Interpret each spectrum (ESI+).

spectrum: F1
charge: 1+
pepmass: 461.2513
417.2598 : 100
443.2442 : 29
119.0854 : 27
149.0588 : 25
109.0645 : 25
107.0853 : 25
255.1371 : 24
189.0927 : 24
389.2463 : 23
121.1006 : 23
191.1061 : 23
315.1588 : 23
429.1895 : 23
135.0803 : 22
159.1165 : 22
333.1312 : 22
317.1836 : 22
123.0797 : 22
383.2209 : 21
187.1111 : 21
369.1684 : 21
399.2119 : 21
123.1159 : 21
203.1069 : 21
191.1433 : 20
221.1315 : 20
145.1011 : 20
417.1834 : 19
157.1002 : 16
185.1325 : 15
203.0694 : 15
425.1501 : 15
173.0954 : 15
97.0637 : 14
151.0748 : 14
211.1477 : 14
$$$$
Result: Best ion formula, uncertain: C26H37O7+. Elutes at 451 s.
Peak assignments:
97.0637 C6H9O+
107.0853 C8H11+
109.0645 C7H9O+
119.0854 C9H11+
121.1006 C9H13+
123.0797 C8H11O+
123.1159 C9H15+
135.0803 C9H11O+
145.1011 C11H13+
149.0588 C9H9O2+
151.0748 C9H11O2+
157.1002 C12H13+
159.1165 C12H15+
173.0954 C12H13O+
187.1111 C13H15O+
191.1061 C12H15O2+
203.0694 C12H11O3+
211.1477 C16H19+
221.1315 C17H17+
255.1371 C17H19O2+
333.1312 C18H21O6+
417.2598 C25H37O5+

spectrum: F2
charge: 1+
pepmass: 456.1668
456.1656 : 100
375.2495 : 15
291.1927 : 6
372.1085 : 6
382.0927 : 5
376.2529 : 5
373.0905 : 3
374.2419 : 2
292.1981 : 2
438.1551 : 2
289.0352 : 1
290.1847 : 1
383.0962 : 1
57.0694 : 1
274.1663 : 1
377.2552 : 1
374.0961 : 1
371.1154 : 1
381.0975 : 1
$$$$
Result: Losses from the precursor: H2O to 438.1551. By mass alone: 57.0694 C4H9+. Formula: undetermined. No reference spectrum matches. Elutes at 528 s.

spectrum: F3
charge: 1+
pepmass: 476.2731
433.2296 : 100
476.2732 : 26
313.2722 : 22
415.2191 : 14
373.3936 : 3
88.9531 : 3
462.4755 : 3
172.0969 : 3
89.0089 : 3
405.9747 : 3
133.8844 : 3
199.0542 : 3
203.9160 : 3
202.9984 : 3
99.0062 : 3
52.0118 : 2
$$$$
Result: A weak lead: LPE 16:0, C21H44NO7P, [M+Na]+. Elutes at 556 s.
Peak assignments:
313.2722 C19H37O3+
415.2191 C19H37NaO6P+
433.2296 C19H39NaO7P+
476.2732 C21H44NNaO7P+ precursor

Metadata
Source given for the study: environmental samples
MS platform: LTQ Orbitrap Elite
Material: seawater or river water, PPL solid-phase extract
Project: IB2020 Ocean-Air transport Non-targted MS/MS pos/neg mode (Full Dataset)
